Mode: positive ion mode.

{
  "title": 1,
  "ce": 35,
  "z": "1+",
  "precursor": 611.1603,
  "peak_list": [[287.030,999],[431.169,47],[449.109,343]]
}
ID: Neutral losses: C6H10O5 to 449.109. The ion is C27H31O16+. A better scan would help confirm this. Much of the strong signal is not assigned to this ion. Eluted at 42.0 min.

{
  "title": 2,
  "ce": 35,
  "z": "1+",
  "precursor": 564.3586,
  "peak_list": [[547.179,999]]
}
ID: The ion is C24H54NO13+. A better scan would help confirm this. Much of the strong signal is not assigned to this ion. Eluted at 42.2 min.

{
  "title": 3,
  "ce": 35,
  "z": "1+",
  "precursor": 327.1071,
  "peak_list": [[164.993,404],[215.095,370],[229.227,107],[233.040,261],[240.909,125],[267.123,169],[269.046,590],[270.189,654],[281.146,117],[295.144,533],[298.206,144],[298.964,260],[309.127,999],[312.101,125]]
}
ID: Tentative composition C15H19O8+. Another ion of the same compound would help confirm this. Much of the strong signal is not assigned to this ion. Eluted at 42.6 min.

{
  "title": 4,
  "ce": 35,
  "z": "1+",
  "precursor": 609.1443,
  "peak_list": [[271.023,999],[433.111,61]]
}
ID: Tentative composition C27H29O16+. Eluted at 42.6 min.

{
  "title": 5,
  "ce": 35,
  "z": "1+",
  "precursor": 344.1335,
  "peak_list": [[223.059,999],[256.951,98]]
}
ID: The ion is C15H22NO8+. A better scan would help confirm this. Eluted at 42.7 min.

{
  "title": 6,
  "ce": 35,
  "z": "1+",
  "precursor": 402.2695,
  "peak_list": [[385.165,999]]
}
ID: The ion is C17H40NO9+. A better scan would help confirm this. Much of the strong signal is not assigned to this ion. Eluted at 42.7 min.

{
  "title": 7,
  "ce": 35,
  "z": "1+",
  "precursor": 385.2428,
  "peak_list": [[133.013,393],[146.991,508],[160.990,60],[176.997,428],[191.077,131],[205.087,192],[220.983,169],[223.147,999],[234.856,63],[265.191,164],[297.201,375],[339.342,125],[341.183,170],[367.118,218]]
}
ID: The ion is C17H37O9+. Another ion of the same compound would help confirm this. Much of the strong signal is not assigned to this ion. Eluted at 42.7 min.

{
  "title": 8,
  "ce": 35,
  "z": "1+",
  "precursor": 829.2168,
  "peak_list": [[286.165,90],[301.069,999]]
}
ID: Tentative composition C39H41O20+. A better scan would help confirm this. Eluted at 42.9 min.

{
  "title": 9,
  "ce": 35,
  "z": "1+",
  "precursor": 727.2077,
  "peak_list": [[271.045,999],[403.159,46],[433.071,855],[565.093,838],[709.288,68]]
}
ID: Tentative composition C32H39O19+. A better scan would help confirm this. Eluted at 43.0 min.

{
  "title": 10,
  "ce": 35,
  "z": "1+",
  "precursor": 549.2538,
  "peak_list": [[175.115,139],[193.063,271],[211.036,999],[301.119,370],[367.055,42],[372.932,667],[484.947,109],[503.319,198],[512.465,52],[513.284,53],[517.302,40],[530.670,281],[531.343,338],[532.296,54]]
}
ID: The ion is C25H41O13+. A better scan would help confirm this. Much of the strong signal is not assigned to this ion. Eluted at 43.1 min.

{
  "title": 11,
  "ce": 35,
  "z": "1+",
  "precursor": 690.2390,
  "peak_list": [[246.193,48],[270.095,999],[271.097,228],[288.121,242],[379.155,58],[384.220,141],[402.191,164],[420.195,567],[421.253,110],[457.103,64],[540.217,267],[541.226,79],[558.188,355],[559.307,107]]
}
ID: Ion C33H40NO15+, likely [M+H]+ of C33H39NO15; structure open. A better scan would help confirm this. Eluted at 43.1 min.

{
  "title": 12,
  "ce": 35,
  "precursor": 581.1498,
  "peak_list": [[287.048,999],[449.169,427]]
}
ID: Tentative composition C26H29O15+. A better scan would help confirm this. Eluted at 43.3 min.

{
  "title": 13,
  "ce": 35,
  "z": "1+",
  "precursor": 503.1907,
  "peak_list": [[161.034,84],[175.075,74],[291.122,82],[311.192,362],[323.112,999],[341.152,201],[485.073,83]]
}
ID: Tentative composition C26H31O10+. A better scan would help confirm this. Eluted at 43.3 min.

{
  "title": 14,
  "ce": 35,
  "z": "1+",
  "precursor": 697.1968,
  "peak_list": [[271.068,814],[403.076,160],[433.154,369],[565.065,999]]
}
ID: The ion is C31H37O18+. A better scan would help confirm this. Eluted at 43.8 min.

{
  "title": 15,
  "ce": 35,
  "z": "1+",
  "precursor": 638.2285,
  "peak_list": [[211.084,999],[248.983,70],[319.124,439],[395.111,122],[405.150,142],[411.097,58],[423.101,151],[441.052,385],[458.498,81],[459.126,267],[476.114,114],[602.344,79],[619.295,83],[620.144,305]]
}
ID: Tentative composition C26H40NO17+. A better scan would help confirm this. Eluted at 44.2 min.

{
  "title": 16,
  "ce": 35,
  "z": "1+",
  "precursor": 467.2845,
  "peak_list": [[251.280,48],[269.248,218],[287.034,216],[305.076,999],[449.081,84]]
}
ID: The ion is C22H43O10+. A better scan would help confirm this. Much of the strong signal is not assigned to this ion. Eluted at 44.3 min.

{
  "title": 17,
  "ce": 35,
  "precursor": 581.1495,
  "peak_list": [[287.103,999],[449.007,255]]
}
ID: The ion is C26H29O15+. A better scan would help confirm this. Much of the strong signal is not assigned to this ion. Eluted at 44.3 min.

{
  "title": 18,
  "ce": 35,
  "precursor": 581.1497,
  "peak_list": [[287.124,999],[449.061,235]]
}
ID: The ion is C26H29O15+. A better scan would help confirm this. Much of the strong signal is not assigned to this ion. Eluted at 44.4 min.

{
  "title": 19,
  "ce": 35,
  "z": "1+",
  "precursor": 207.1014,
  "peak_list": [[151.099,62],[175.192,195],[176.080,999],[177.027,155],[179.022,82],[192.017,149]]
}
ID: Tentative composition C12H15O3+. A better scan would help confirm this. Much of the strong signal is not assigned to this ion. Eluted at 44.5 min.

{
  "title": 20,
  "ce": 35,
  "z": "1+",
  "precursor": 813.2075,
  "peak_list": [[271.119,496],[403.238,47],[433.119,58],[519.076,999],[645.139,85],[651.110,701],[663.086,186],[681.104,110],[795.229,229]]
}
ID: The ion is C35H41O22+. A better scan would help confirm this. Eluted at 44.7 min.

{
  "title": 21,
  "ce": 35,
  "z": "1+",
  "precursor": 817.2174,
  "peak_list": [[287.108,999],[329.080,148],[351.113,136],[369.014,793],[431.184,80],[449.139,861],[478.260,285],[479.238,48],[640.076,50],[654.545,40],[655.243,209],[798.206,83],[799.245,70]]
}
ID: Assigned ions: 449.139 C29H21O5+, 369.014 C7H13O17+. Tentative composition C38H41O20+. Eluted at 44.9 min.

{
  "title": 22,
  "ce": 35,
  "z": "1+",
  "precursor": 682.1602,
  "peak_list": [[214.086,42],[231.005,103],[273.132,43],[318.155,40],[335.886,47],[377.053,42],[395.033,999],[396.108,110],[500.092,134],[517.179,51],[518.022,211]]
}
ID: No formula scored well. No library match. Eluted at 45.0 min.

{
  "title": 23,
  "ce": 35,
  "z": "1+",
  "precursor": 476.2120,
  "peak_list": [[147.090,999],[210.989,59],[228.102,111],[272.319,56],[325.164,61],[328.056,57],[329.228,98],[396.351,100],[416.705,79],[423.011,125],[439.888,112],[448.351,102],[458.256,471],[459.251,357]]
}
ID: Tentative composition C21H34NO11+. A better scan would help confirm this. Much of the strong signal is not assigned to this ion. Eluted at 45.1 min.

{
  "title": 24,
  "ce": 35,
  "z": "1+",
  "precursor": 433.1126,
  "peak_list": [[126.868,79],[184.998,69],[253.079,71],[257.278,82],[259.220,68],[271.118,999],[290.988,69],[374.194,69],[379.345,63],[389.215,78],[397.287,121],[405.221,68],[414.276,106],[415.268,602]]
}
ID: Tentative composition C21H21O10+. Eluted at 45.2 min.

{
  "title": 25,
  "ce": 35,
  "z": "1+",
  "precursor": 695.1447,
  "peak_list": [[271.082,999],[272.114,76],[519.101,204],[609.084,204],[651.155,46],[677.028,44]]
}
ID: Ion C30H31O19+, likely [M+H]+ of C30H30O19; structure open. A better scan would help confirm this. Eluted at 45.4 min.
Ranked candidates for C30H30O19 [M+H]+: Apigenin 7-glucuronide-4'-(6''-malonylglucoside), O=C(O)CC(=O)OCC1OC(Oc2ccc(-c3cc(=O)c4c(O)cc(OC5OC(C(=O)O)C(O)C(O)C5O)cc4o3)cc2)C(O)C(O)C1O, p=11%; none of these, p=89%

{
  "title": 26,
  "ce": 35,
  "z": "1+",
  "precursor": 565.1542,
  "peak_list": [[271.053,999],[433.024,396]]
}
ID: Tentative composition C26H29O14+. A better scan would help confirm this. Eluted at 46.1 min.
Ranked candidates: Apiin, O=c1cc(-c2ccc(O)cc2)oc2cc(OC3OC(CO)C(O)C(O)C3OC3OCC(O)(CO)C3O)cc(O)c12 as [M+H]+, p=21%; Pelargonidin 3-lathyroside, OCC1OC(Oc2cc3c(O)cc(O)cc3[o+]c2-c2ccc(O)cc2)C(OC2OCC(O)C(O)C2O)C(O)C1O as [M]+, p=3%; none of these, p=76%

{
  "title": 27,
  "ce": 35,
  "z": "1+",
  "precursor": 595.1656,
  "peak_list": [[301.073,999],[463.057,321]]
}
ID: Tentative composition C27H31O15+. A better scan would help confirm this. Eluted at 46.5 min.

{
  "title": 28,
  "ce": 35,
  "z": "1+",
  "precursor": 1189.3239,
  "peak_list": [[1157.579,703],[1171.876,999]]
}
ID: Tentative composition C54H61O30+. A better scan would help confirm this. Much of the strong signal is not assigned to this ion. Eluted at 46.6 min.

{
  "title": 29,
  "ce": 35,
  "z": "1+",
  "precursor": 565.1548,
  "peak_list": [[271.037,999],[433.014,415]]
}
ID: The ion is C26H29O14+. A better scan would help confirm this. Eluted at 46.6 min.

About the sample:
Listed for the study as a whole: Petroselinum crispum, blank sample
MS platform: LTQ-FT (Thermo Fisher Scientific)
Sample: cultivar: Paramount; tissue: shoot; treatment: greenhouse grown, 34S labeled; organism: Petroselinum crispum
Title: LC-MS analysis of parsley
Accession: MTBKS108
